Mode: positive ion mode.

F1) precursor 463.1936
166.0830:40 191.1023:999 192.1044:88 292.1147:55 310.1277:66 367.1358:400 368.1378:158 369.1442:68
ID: [M+H]+ of C20H26N6O7; a weak lead is O=C(O)C1OC(Nc2nc(NC3CC3)c3ncn(C4C=CC(CO)C4)c3n2)C(O)C(O)C1O or something close to it. It comes off at 45 s.
Possible structures for C20H26N6O7 [M+H]+ (probability): 0.41 O=C(O)C1OC(Nc2nc(NC3CC3)c3ncn(C4C=CC(CO)C4)c3n2)C(O)C(O)C1O; 0.24 abacavir 5'-glucuronide, Nc1nc(NC2CC2)c2ncn(C3C=CC(COC4OC(C(=O)O)C(O)C(O)C4O)C3)c2n1; 0.35 not listed
Peaks: 292.1147 C15H18NO5+; 369.1442 C14H21N6O6+ loss of C6H6O

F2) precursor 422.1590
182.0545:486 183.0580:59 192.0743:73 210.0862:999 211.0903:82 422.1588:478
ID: [M+H]+ of C19H24ClN5O4; best candidate, uncertain: O=c1n(CCCN2CCN(c3ccc(O)c(Cl)c3)CC2)nc2n1C=CC(O)C2O. It comes off at 73 s.
Possible structures for C19H24ClN5O4 [M+H]+ (probability): 0.50 O=c1n(CCCN2CCN(c3ccc(O)c(Cl)c3)CC2)nc2n1C=CC(O)C2O; 0.50 not listed

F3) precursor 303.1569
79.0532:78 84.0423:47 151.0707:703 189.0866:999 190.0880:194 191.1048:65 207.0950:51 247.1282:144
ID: Likely formula C14H18N6O2 ([M+H]+, ion C14H19N6O2+). It comes off at 123 s.
Peaks: 79.0532 C6H7+; 84.0423 C4H6NO+; 189.0866 C8H9N6+; 207.0950 C8H11N6O+ loss of C6H8O; 247.1282 C11H15N6O+ loss of C3H4O

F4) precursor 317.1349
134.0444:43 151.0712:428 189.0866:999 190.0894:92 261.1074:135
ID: Tentative formulas, best first: C13H21N2O7+, score 0.20. It comes off at 132 s.

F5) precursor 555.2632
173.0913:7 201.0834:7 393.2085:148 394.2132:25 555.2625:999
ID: Likely formula C22H44O14 ([M+Na]+, ion C22H44NaO14+). It comes off at 161 s.
Possible structures for C22H44O14 [M+Na]+ (probability): 0.18 OCCOCCOCCOCCOCCOCCOCCOCCOC1OC(CO)C(O)C(O)C1O (in silico); 0.82 not listed

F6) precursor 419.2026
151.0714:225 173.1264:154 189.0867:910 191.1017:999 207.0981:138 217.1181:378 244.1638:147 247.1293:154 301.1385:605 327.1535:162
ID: Tentative formulas, best first: C18H31N2O9+, score 0.18. It comes off at 162 s.

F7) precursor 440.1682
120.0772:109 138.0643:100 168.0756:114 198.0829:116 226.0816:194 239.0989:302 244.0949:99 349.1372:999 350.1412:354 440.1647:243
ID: Tentative formulas, best first: C16H30N3O9S+, score 0.33. It comes off at 164 s.

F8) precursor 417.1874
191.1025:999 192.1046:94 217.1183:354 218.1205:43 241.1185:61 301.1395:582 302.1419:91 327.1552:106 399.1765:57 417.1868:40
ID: Tentative formulas, best first: C19H33N2O4S2+, score 0.11. It comes off at 165 s.

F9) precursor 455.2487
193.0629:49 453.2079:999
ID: Best ion formula, uncertain: C20H39O11+. A better scan would help confirm this. Much of the strong signal is not assigned to this ion. It comes off at 177 s.

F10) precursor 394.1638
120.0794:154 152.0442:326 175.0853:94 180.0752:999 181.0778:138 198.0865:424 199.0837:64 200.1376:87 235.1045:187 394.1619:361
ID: Tentative formulas, best first: C15H28N3O7S+, score 0.08. It comes off at 195 s.

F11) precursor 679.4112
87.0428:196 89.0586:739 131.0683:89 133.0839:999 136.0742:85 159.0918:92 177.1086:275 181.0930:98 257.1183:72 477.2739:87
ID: Likely HO-PEG15-OH, OCCOCCOCCOCCOCCOCCOCCOCCOCCOCCOCCOCCOCCOCCOCCO (C30H62O16, [M+H]+). Likely class: Organooxygen compounds. It comes off at 213 s.
Possible structures for C30H62O16 [M+H]+ (probability): 0.80 HO-PEG15-OH, OCCOCCOCCOCCOCCOCCOCCOCCOCCOCCOCCOCCOCCOCCOCCO; 0.20 not listed
Peaks: 87.0428 C4H7O2+; 89.0586 C4H9O2+ (*CCOCCO); 131.0683 C6H11O3+; 133.0839 C6H13O3+ (*CCOCCOCCO); 177.1086 C8H17O4+ (*CCOCCOCCOCCO); 257.1183 C9H21O8+

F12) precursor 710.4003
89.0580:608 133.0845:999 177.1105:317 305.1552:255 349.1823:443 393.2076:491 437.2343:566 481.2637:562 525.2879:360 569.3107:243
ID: By mass alone: 89.0580 C4H9O2+. It comes off at 240 s.

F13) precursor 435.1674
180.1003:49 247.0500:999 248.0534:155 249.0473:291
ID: Tentative formulas, best first: C20H27N4O5S+, score 0.09. It comes off at 247 s.

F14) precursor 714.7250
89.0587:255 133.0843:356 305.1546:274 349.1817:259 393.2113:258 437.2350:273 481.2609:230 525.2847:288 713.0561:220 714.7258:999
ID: By mass alone: 89.0587 C4H9O2+. It comes off at 250 s.

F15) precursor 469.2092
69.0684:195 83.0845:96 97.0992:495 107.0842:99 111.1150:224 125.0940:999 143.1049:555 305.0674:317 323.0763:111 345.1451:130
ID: By mass alone: 111.1150 C8H15+, 97.0992 C7H13+, 83.0845 C6H11+, 69.0684 C5H9+. It comes off at 253 s.

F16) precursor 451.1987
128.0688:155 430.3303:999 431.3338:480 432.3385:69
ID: Best ion formula, uncertain: C20H35O9S+. This ion alone may not settle the call. Much of the strong signal is not assigned to this ion. It comes off at 254 s.

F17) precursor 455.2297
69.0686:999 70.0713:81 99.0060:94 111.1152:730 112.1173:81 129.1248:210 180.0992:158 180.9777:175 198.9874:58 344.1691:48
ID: Best ion formula, uncertain: C20H39O9S+. This ion alone may not settle the call. It comes off at 256 s.
Peaks: 69.0686 C5H9+; 99.0060 C4H3O3+; 111.1152 C8H15+; 129.1248 C8H17O+; 180.9777 C4H5O6S+; 198.9874 C4H7O7S+

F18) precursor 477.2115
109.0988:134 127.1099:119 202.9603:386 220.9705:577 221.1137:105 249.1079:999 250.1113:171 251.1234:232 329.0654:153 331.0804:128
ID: Likely formula C20H38O9S ([M+Na]+, ion C20H38NaO9S+). Likely class: Fatty Acyls. A better scan would help confirm this. It comes off at 258 s.
Peaks: 127.1099 C8H15O+; 331.0804 C12H20NaO7S+

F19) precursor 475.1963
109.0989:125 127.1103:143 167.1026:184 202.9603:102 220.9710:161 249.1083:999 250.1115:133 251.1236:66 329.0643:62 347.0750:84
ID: Best ion formula, uncertain: C20H36NaO9S+. It comes off at 259 s.
Peaks: 127.1103 C8H15O+; 167.1026 C8H16NaO2+; 329.0643 C12H18NaO7S+; 347.0750 C12H20NaO8S+

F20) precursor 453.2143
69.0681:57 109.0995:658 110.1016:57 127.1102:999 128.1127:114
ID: Best ion formula, uncertain: C20H37O9S+. This ion alone may not settle the call. It comes off at 260 s.
Peaks: 69.0681 C5H9+; 109.0995 C8H13+; 127.1102 C8H15O+

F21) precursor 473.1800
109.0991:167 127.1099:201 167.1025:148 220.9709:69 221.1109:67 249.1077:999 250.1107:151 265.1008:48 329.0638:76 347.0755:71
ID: Likely formula C20H34O9S ([M+Na]+, ion C20H34NaO9S+). It comes off at 262 s.
Possible structures for C20H34O9S [M+Na]+ (probability): 0.11 1,4-bis(2-acetylhexoxy)-1,4-dioxobutane-2-sulfonic acid, CCCCC(COC(=O)CC(C(=O)OCC(CCCC)C(C)=O)S(=O)(=O)O)C(C)=O; 0.06 1,4-bis(2-ethylhexanoyloxy)-1,4-dioxobutane-2-sulfonic acid, CCCCC(CC)C(=O)OC(=O)CC(C(=O)OC(=O)C(CC)CCCC)S(=O)(=O)O; 0.03 CCCCCCCC(=O)OC(=O)CC(C(=O)OC(=O)CCCCCCC)S(=O)(=O)O (in silico); 0.80 not listed
Peaks: 127.1099 C8H15O+; 167.1025 C8H16NaO2+; 221.1109 C11H18NaO3+; 265.1008 C12H18NaO5+; 329.0638 C12H18NaO7S+

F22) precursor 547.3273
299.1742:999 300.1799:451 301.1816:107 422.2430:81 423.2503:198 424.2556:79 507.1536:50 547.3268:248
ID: Likely formula C32H42N4O4 ([M+H]+, ion C32H43N4O4+). A better scan would help confirm this. It comes off at 268 s.
Peaks: 423.2503 C27H35O4+; 547.3268 C32H43N4O4+ precursor

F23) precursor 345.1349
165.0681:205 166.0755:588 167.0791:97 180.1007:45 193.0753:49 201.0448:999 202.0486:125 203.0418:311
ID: Likely De(carboxymethoxy) cetirizine acetic acid, O=C(O)CN1CCN(C(c2ccccc2)c2ccc(Cl)cc2)CC1 (C19H21ClN2O2, [M+H]+). It comes off at 271 s.
Possible structures for C19H21ClN2O2 [M+H]+ (probability): 0.78 De(carboxymethoxy) cetirizine acetic acid, O=C(O)CN1CCN(C(c2ccccc2)c2ccc(Cl)cc2)CC1; 0.22 not listed
Peaks: 165.0681 C13H9+; 180.1007 C10H14NO2+; 201.0448 C13H10Cl+ (*C(c1ccccc1)c1ccc(Cl)cc1)

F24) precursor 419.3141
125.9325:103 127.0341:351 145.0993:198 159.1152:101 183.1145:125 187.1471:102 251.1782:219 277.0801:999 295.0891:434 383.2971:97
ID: Best ion formula, uncertain: C26H43O4+. A better scan would help confirm this. Much of the strong signal is not assigned to this ion. It comes off at 286 s.

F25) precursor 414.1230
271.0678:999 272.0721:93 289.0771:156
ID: Unknown. It comes off at 288 s.

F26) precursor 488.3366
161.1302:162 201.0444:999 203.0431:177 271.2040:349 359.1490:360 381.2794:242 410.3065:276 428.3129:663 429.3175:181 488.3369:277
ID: The ion is C29H46NO5+. A better scan would help confirm this. It comes off at 290 s.

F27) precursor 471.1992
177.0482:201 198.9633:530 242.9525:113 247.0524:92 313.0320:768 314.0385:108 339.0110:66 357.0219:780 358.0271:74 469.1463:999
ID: Best ion formula, uncertain: C26H31O8+. A better scan would help confirm this. Much of the strong signal is not assigned to this ion. It comes off at 298 s.

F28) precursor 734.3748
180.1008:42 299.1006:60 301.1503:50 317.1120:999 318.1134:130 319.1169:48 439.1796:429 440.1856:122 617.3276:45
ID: Tentative formulas, best first: C38H56NO13+, score 0.09. It comes off at 302 s.

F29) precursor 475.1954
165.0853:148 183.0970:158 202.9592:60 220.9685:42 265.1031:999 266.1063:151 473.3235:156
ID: Likely formula C20H36O9S ([M+Na]+, ion C20H36NaO9S+). Likely class: Fatty Acyls. It comes off at 315 s.
Peaks: 165.0853 C8H14NaO2+; 183.0970 C8H16NaO3+; 202.9592 C4H4NaO6S+; 265.1031 C12H18NaO5+

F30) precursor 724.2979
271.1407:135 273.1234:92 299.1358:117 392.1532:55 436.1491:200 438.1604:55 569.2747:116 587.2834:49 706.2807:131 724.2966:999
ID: Precursor loses H2O to 706.2807. It comes off at 325 s.

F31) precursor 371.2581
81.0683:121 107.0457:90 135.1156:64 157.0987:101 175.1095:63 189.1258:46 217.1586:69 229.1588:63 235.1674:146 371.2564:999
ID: Best ion formula, uncertain: C24H35O3+. It comes off at 409 s.
Peaks: 81.0683 C6H9+; 135.1156 C10H15+; 157.0987 C12H13+; 175.1095 C12H15O+; 189.1258 C13H17O+; 217.1586 C15H21O+; 235.1674 C15H23O2+; 371.2564 C24H35O3+ precursor

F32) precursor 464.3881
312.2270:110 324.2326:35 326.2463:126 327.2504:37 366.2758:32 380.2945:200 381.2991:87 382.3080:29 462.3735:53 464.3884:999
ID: Likely formula C32H49NO ([M+H]+, ion C32H50NO+). It comes off at 424 s.
Peaks: 312.2270 C21H30NO+; 326.2463 C22H32NO+; 366.2758 C25H36NO+ loss of C7H14; 380.2945 C26H38NO+ loss of C6H12; 382.3080 C26H40NO+ loss of C6H10; 464.3884 C32H50NO+ precursor

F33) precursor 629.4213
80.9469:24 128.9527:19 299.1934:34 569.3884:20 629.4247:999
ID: Best ion formula, uncertain: C34H61O10+. This ion alone may not settle the call. It comes off at 461 s.

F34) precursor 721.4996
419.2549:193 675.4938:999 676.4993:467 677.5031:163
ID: Tentative formulas, best first: C45H69O7+, score 0.38. Precursor loses CH2O2 to 675.4938. It comes off at 649 s.

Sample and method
Source: Homo sapiens
MS platform: maXis
Preparation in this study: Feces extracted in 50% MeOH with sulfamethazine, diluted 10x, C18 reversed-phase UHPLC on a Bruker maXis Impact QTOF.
Sample metadata: extract: 50% methanol; treatment: no buffer; method: C18 RP-UHPLC, Bruker maXis Impact; material: feces; clinical group: HIV infection with opioid and methamphetamine addiction
Dataset: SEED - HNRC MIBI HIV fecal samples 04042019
Tags: CMI, SEED, HIV, fecal, Human
